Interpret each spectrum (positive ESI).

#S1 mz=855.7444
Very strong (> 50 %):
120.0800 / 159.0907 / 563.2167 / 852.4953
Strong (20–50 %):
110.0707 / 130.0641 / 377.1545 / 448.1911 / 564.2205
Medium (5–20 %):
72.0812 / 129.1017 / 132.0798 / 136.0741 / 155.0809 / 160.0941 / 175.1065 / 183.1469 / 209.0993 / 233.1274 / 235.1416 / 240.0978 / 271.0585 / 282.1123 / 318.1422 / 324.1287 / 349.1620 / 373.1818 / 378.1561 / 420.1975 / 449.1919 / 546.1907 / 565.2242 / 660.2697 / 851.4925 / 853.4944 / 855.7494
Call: By mass alone: 159.0907 C10H11N2+, 132.0798 C9H10N+, 130.0641 C9H8N+, 120.0800 C8H10N+, 110.0707 C5H8N3+, 72.0812 C4H10N+. Commonly read as 159.0907 (tryptophan immonium), 130.0641 (indole methylene), 120.0800 (phenylalanine immonium), though other structures fit. Elutes at 225 s.

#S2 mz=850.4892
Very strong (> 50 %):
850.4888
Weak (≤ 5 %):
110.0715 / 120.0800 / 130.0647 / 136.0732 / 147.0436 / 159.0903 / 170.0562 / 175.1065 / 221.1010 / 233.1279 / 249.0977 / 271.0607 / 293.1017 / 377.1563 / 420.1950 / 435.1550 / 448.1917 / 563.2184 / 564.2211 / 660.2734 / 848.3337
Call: By mass alone: 159.0903 C10H11N2+, 130.0647 C9H8N+, 120.0800 C8H10N+. Commonly read as 159.0903 (tryptophan immonium), 130.0647 (indole methylene), 120.0800 (phenylalanine immonium), though other structures fit. Elutes at 226 s.

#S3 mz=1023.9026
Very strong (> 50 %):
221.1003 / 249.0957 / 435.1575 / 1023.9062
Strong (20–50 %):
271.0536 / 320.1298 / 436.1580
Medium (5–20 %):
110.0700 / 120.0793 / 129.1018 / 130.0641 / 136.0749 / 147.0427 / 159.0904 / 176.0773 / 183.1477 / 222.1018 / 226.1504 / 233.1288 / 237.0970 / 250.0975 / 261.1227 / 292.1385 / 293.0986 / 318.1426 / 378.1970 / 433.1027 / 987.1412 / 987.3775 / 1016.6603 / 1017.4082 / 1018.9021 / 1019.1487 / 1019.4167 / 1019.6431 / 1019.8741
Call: By mass alone: 159.0904 C10H11N2+, 130.0641 C9H8N+, 129.1018 C6H13N2O+, 110.0700 C5H8N3+. Commonly read as 159.0904 (tryptophan immonium), 130.0641 (indole methylene), 110.0700 (histidine immonium), though other structures fit. Elutes at 234 s.

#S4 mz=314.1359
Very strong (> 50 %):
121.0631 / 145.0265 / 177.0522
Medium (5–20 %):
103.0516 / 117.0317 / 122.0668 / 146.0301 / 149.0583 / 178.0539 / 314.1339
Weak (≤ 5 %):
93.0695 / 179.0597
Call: Unknown. Elutes at 235 s.

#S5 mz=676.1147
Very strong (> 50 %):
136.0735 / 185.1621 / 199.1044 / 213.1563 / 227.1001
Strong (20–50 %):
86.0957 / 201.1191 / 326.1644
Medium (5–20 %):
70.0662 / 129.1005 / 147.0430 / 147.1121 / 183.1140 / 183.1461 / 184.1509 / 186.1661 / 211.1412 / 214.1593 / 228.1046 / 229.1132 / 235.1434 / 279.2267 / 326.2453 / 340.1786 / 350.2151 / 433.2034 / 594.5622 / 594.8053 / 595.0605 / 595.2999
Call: By mass alone: 147.1121 C6H15N2O2+, 86.0957 C5H12N+. Commonly read as 86.0957 (leucine or isoleucine immonium), though other structures fit. Elutes at 236 s.

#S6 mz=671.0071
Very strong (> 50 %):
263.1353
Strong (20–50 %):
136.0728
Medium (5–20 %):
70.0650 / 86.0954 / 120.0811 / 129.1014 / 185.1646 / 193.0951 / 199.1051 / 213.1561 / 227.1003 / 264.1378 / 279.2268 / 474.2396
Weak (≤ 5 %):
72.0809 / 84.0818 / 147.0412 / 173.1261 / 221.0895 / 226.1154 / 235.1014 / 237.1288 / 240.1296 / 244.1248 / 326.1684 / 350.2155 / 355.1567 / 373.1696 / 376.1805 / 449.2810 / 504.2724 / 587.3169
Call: By mass alone: 120.0811 C8H10N+, 86.0954 C5H12N+, 70.0650 C4H8N+. Elutes at 237 s.

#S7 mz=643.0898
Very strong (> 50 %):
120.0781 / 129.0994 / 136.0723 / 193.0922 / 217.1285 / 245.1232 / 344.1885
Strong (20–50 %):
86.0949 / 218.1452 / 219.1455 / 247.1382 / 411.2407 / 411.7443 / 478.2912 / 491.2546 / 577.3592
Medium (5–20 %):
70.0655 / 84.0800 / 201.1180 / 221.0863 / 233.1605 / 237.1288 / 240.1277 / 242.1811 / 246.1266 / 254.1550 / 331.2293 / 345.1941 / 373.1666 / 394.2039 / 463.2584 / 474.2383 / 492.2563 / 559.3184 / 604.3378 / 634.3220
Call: By mass alone: 84.0800 C5H10N+, 70.0655 C4H8N+. Commonly read as 84.0800 (lysine or pipecolate immonium), though other structures fit. Elutes at 255 s.

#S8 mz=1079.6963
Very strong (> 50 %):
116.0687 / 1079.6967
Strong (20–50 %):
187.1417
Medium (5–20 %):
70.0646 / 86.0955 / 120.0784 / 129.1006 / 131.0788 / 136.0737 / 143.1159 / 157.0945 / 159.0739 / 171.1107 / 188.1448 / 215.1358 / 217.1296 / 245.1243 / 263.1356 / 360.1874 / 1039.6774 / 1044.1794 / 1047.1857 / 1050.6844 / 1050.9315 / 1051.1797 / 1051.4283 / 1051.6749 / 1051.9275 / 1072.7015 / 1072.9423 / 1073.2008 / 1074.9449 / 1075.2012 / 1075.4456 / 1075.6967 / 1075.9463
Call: By mass alone: 86.0955 C5H12N+, 70.0646 C4H8N+. Elutes at 263 s.

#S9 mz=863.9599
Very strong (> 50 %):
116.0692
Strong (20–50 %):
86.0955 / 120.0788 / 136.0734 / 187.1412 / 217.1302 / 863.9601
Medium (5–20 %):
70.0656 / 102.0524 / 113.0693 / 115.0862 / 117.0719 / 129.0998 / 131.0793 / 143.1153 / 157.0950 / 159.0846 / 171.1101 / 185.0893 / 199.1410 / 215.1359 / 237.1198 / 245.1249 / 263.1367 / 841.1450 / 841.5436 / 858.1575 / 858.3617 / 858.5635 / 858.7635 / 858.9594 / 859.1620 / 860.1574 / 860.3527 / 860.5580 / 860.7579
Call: By mass alone: 115.0862 C5H11N2O+, 86.0955 C5H12N+, 70.0656 C4H8N+. Commonly read as 86.0955 (leucine or isoleucine immonium), 70.0656 (proline immonium), though other structures fit. Elutes at 264 s.

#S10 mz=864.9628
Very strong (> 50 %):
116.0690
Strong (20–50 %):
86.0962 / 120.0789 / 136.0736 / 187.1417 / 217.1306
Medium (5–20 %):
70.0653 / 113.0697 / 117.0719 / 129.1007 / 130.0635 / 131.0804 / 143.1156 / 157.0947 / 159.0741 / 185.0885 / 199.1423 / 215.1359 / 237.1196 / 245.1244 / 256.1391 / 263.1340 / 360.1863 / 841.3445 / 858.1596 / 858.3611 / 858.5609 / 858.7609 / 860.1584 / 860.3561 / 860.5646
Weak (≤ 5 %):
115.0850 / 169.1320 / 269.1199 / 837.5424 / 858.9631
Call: By mass alone: 131.0804 C5H11N2O2+, 113.0697 C5H9N2O+, 86.0962 C5H12N+, 70.0653 C4H8N+. Commonly read as 86.0962 (leucine or isoleucine immonium), though other structures fit. Elutes at 264 s.

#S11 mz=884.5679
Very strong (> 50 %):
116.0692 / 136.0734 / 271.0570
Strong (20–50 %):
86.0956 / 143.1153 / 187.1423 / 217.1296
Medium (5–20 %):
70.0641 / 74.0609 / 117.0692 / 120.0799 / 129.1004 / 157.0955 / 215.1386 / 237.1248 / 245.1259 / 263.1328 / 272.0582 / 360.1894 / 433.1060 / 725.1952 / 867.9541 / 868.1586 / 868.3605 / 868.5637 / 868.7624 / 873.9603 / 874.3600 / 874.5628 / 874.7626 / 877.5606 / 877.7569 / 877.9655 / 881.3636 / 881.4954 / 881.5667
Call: By mass alone: 120.0799 C8H10N+, 117.0692 C9H9+, 86.0956 C5H12N+, 70.0641 C4H8N+. Commonly read as 120.0799 (phenylalanine immonium), 86.0956 (leucine or isoleucine immonium), though other structures fit. Elutes at 264 s.

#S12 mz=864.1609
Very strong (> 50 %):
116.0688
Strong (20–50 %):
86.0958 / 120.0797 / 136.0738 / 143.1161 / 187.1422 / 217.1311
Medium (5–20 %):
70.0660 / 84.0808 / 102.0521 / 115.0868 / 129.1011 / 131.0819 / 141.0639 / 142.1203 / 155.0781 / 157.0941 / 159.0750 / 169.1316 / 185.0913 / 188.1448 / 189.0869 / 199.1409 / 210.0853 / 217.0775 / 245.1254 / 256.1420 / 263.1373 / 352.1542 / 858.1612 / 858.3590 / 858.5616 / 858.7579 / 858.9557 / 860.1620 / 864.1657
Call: By mass alone: 159.0750 C6H11N2O3+, 120.0797 C8H10N+, 115.0868 C5H11N2O+, 86.0958 C5H12N+, 84.0808 C5H10N+. Commonly read as 120.0797 (phenylalanine immonium), 86.0958 (leucine or isoleucine immonium), though other structures fit. Elutes at 265 s.

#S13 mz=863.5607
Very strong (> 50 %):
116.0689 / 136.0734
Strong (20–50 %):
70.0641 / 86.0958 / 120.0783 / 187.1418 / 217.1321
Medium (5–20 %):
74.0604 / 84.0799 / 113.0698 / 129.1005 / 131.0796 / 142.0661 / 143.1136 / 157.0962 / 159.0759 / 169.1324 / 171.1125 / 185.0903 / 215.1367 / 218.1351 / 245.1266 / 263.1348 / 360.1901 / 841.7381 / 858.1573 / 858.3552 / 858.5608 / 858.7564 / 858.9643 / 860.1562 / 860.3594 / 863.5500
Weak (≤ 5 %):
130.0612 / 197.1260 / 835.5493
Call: By mass alone: 159.0759 C6H11N2O3+, 113.0698 C5H9N2O+, 86.0958 C5H12N+, 84.0799 C5H10N+, 74.0604 C3H8NO+, 70.0641 C4H8N+. Commonly read as 86.0958 (leucine or isoleucine immonium), 70.0641 (proline immonium), though other structures fit. Elutes at 265 s.

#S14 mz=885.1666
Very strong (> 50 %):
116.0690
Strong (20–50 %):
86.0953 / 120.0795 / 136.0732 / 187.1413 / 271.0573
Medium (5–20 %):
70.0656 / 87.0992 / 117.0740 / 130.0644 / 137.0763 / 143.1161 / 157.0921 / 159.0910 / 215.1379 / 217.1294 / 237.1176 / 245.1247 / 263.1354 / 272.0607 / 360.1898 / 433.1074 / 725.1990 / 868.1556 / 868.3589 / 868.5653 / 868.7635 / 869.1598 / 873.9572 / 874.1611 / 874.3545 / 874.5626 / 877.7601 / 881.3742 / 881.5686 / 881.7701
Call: By mass alone: 159.0910 C10H11N2+, 130.0644 C9H8N+, 120.0795 C8H10N+, 86.0953 C5H12N+, 70.0656 C4H8N+. Commonly read as 120.0795 (phenylalanine immonium), 86.0953 (leucine or isoleucine immonium), 70.0656 (proline immonium), though other structures fit. Elutes at 265 s.

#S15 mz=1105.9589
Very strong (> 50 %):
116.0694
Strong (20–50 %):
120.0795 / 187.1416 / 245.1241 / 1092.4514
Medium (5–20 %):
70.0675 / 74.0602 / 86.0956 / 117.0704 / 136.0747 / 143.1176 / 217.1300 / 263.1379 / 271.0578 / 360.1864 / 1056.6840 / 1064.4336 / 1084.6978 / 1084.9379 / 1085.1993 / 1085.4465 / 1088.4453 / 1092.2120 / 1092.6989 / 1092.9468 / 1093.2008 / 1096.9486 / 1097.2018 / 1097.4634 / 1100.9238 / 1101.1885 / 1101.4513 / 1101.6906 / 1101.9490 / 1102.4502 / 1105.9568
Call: By mass alone: 143.1176 C7H15N2O+, 120.0795 C8H10N+, 116.0694 C5H10NO2+, 86.0956 C5H12N+, 74.0602 C3H8NO+. Commonly read as 120.0795 (phenylalanine immonium), 86.0956 (leucine or isoleucine immonium), though other structures fit. Elutes at 266 s.

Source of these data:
Sample origin: Solanum tuberosum
Instrument: maXis
Preparation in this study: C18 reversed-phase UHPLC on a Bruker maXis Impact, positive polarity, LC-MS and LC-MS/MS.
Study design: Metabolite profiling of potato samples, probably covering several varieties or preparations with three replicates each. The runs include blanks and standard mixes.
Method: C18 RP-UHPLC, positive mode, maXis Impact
Project: Food potato 2018
